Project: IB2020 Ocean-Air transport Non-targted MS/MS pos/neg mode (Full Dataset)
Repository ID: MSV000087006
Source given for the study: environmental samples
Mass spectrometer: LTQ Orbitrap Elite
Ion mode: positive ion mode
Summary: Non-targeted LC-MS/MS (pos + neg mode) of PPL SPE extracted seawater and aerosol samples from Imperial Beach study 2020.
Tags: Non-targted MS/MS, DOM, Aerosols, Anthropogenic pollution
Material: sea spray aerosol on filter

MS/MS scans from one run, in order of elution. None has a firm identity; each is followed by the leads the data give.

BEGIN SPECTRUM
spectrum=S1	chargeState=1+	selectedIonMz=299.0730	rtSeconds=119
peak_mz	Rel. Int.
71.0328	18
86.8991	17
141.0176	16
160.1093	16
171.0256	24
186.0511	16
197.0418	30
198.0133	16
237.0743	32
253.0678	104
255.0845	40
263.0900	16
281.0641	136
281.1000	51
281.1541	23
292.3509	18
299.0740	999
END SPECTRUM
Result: Ion formula C11H16NaO8+; adduct and structure open. This scan alone may not settle the call.

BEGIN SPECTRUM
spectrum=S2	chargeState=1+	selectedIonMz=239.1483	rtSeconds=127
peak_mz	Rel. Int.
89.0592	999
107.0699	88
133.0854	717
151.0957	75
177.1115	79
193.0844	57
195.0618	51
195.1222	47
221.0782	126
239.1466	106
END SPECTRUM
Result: [M+H]+ of C10H22O6; best candidate, uncertain: pentaethylene glycol, OCCOCCOCCOCCOCCO. Class: Organooxygen compounds.
Ranked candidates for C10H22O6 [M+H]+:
pentaethylene glycol, OCCOCCOCCOCCOCCO: 0.60
not listed: 0.40
Peak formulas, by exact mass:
89.0592 C4H9O2+
107.0699 C4H11O3+
133.0854 C6H13O3+
151.0957 C6H15O4+ loss of C4H8O2
177.1115 C8H17O4+ loss of C2H6O2
195.1222 C8H19O5+ loss of C2H4O
239.1466 C10H23O6+ precursor

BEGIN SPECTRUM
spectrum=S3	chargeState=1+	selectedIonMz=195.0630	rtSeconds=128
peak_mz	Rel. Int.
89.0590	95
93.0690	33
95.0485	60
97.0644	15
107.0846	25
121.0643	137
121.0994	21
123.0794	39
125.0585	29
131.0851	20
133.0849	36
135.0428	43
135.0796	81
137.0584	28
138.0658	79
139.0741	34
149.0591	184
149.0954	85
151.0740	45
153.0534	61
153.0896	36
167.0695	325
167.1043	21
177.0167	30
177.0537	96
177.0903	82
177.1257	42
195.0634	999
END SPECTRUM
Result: Ion formula probably C8H12NaO4+. The call may need more than this one scan.

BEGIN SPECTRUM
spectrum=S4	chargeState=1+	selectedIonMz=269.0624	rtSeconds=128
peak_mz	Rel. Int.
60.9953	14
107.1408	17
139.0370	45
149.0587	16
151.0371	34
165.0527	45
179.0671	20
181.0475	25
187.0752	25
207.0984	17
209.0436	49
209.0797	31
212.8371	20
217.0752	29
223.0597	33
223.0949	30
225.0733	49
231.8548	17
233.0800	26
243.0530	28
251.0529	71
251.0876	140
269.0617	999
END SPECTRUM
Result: Ion formula C10H14NaO7+; adduct and structure open. This scan alone may not settle the call.

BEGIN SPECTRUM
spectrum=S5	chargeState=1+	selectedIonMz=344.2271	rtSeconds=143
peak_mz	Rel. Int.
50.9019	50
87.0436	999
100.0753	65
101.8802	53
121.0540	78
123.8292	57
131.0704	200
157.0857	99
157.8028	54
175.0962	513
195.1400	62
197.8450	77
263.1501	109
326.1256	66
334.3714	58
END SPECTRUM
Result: [M+NH4]+ of C14H30O8; best candidate, uncertain: heptaethylene glycol, OCCOCCOCCOCCOCCOCCOCCO.
Ranked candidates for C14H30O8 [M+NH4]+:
heptaethylene glycol, OCCOCCOCCOCCOCCOCCOCCO: 0.64
not listed: 0.36
Peak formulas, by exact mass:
87.0436 C4H7O2+
131.0704 C6H11O3+
157.0857 C8H13O3+
175.0962 C8H15O4+

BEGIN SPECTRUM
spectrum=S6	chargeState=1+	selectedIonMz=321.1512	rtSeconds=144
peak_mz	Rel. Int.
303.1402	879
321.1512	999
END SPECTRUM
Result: Ion formula probably C12H26NaO8+.
Peak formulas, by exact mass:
303.1402 C12H24NaO7+ loss of H2O
321.1512 C12H26NaO8+ precursor

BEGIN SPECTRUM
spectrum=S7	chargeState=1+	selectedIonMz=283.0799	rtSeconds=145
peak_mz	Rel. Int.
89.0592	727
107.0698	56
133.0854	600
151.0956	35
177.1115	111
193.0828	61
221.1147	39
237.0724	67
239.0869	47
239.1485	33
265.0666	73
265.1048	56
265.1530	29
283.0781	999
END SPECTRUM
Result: Candidate ion formulas, none certain: C13H15O7+ 0.69. Top candidate: [M+H]+ of C13H14O7. Fragments with one fitting formula: 133.0854 C6H13O3+, 107.0698 C4H11O3+, 89.0592 C4H9O2+.

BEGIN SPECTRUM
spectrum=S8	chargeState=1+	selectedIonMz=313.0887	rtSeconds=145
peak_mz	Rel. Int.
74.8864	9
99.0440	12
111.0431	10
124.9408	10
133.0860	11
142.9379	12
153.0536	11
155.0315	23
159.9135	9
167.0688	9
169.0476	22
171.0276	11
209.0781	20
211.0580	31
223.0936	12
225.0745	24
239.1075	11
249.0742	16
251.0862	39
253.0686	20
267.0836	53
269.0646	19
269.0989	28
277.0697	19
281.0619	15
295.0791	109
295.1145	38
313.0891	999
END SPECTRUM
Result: C12H18NaO8+; most likely C12H18O8 as [M+Na]+. No structure assigned.

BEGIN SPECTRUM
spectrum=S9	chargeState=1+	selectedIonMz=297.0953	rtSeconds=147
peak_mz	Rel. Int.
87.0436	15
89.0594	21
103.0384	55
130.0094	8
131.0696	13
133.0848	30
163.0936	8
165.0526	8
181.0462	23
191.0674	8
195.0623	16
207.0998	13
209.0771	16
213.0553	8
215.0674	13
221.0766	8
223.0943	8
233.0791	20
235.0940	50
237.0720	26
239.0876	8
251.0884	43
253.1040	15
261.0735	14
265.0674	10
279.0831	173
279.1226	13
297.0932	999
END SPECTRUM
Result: Mass differences fit CH2O2 + H2O to 233.0791. Fragments with one fitting formula: 131.0696 C6H11O3+, 103.0384 C4H7O3+, 89.0594 C4H9O2+, 87.0436 C4H7O2+.

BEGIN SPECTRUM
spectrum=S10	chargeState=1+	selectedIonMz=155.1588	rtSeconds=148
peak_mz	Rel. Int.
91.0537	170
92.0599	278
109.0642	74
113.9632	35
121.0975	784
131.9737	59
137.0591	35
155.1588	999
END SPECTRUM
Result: No annotation.

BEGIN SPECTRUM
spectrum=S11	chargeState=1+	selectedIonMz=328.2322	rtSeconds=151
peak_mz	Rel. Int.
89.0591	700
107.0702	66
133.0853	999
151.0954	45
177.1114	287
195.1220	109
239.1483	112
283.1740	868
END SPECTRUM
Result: [M+NH4]+ of C14H30O7; best candidate, uncertain: CCOCCOCCOCCOCCOCCOCCO. Class: Organooxygen compounds.
Ranked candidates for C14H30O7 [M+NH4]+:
CCOCCOCCOCCOCCOCCOCCO: 0.62
not listed: 0.38
Peak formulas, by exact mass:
89.0591 C4H9O2+
107.0702 C4H11O3+
133.0853 C6H13O3+
151.0954 C6H15O4+
177.1114 C8H17O4+
195.1220 C8H19O5+
239.1483 C10H23O6+ loss of C4H11NO
283.1740 C12H27O7+ loss of C2H7N

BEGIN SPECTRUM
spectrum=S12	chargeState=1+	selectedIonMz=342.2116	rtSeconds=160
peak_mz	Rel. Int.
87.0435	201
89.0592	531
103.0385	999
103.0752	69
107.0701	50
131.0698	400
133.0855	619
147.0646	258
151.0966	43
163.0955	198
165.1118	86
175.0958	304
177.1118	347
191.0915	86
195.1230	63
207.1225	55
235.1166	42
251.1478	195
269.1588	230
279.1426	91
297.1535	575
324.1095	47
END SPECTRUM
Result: Tentatively CCOC(=O)COCCOCCOCCOCCOCCO or a related isomer (C14H28O8, [M+NH4]+).
Ranked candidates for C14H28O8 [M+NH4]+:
CCOC(=O)COCCOCCOCCOCCOCCO: 0.42
not listed: 0.58
Peak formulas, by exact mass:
87.0435 C4H7O2+
89.0592 C4H9O2+
103.0385 C4H7O3+
103.0752 C5H11O2+
107.0701 C4H11O3+
131.0698 C6H11O3+
133.0855 C6H13O3+
147.0646 C6H11O4+
151.0966 C6H15O4+
163.0955 C7H15O4+
165.1118 C7H17O4+
175.0958 C8H15O4+
177.1118 C8H17O4+
195.1230 C8H19O5+
207.1225 C9H19O5+
251.1478 C11H23O6+ loss of C3H9NO2
269.1588 C11H25O7+ loss of C3H7NO
279.1426 C12H23O7+ loss of C2H9NO
297.1535 C12H25O8+ loss of C2H7N

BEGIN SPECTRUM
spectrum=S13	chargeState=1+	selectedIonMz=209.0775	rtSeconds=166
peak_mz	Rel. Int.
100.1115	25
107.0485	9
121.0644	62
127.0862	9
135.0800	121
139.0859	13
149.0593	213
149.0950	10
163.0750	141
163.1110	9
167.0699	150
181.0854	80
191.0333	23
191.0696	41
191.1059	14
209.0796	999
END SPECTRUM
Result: C11H13O4+; most likely C11H12O4 as [M+H]+. No structure assigned.
Peak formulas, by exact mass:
107.0485 C7H7O+
121.0644 C8H9O+ loss of C3H4O3
135.0800 C9H11O+ loss of C2H2O3
149.0593 C9H9O2+ loss of C2H4O2
163.0750 C10H11O2+ loss of CH2O2
167.0699 C9H11O3+ loss of C2H2O
181.0854 C10H13O3+ loss of CO
191.0696 C11H11O3+ loss of H2O
209.0796 C11H13O4+ precursor

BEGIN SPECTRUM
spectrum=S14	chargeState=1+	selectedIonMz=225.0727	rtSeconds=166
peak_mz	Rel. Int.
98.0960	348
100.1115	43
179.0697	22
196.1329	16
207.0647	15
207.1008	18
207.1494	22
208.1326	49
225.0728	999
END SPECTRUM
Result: Ion formula C9H14NaO5+; adduct and structure open. This scan alone may not settle the call.

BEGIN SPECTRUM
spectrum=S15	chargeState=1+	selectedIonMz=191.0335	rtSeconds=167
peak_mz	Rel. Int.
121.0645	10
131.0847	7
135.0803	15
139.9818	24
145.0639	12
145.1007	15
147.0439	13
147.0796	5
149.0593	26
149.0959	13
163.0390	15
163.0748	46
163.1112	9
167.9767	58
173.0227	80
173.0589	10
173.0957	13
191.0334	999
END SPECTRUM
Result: C10H7O4+; most likely C10H6O4 as [M+H]+. No structure assigned.

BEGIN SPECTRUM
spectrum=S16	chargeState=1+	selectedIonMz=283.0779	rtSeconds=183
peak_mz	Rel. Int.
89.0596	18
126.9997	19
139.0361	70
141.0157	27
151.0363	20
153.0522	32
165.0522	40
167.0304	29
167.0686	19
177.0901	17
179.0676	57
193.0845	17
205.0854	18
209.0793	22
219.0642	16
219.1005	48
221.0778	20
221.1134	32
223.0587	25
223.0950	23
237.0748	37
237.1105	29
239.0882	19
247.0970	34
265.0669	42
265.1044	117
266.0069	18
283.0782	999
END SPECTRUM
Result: C11H16NaO7+; most likely C11H16O7 as [M+Na]+. No structure assigned.
Peak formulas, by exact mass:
89.0596 C4H9O2+
126.9997 C3H4NaO4+
139.0361 C5H8NaO3+
141.0157 C4H6NaO4+
151.0363 C6H8NaO3+
153.0522 C6H10NaO3+
165.0522 C7H10NaO3+
167.0304 C6H8NaO4+
179.0676 C8H12NaO3+
209.0793 C11H13O4+ loss of H3NaO3
221.0778 C10H14NaO4+ loss of CH2O3
223.0587 C11H11O5+ loss of H5NaO2
239.0882 C10H16NaO5+ loss of CO2
265.0669 C11H14NaO6+ loss of H2O
283.0782 C11H16NaO7+ precursor

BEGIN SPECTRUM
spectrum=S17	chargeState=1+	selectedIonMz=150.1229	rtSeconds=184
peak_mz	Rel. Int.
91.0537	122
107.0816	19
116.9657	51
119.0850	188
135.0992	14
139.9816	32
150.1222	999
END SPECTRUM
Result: Likely inorganic or metal-containing ion. This scan alone may not settle the call.

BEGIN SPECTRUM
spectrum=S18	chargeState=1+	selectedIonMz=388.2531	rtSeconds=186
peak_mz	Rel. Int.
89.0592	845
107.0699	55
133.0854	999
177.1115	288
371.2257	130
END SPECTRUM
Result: [M+NH4]+ of C16H34O9, probably Octaethylene glycol, OCCOCCOCCOCCOCCOCCOCCOCCO. Class: Organooxygen compounds.
Ranked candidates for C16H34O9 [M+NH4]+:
Octaethylene glycol, OCCOCCOCCOCCOCCOCCOCCOCCO: 0.90
not listed: 0.10
Peak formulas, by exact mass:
89.0592 C4H9O2+ (piece *CCOCCO)
107.0699 C4H11O3+ (piece *OCCOCCO)
133.0854 C6H13O3+ (piece *CCOCCOCCO)
177.1115 C8H17O4+ (piece *CCOCCOCCOCCO)
371.2257 C16H35O9+ loss of NH3

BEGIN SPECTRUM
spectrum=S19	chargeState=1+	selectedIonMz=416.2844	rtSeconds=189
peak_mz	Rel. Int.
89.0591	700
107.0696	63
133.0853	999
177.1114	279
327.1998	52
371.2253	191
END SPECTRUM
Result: C18H42NO9+; most likely C18H38O9 as [M+NH4]+. No structure assigned. Class: Organooxygen compounds.
Ranked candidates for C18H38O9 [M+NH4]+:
3,6,9,12,15,18,21,24-octaoxahexacosan-1-ol, CCOCCOCCOCCOCCOCCOCCOCCOCCO: 0.41
not listed: 0.59
Peak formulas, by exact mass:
89.0591 C4H9O2+
107.0696 C4H11O3+
133.0853 C6H13O3+
177.1114 C8H17O4+
327.1998 C14H31O8+ loss of C4H11NO
371.2253 C16H35O9+ loss of C2H7N
